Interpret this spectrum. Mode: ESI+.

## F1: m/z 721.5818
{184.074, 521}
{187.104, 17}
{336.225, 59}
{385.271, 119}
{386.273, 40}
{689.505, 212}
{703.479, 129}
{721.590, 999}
A weak lead: SM 34:0;O3, C39H81N2O7P, [M+H]+. A better scan would help confirm this. It comes off at 5.8 min.
Peak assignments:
  184.074 C5H15NO4P+
  721.590 precursor

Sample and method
Source: Homo sapiens
Method: QTOF positive mode
Material: plasma
Study: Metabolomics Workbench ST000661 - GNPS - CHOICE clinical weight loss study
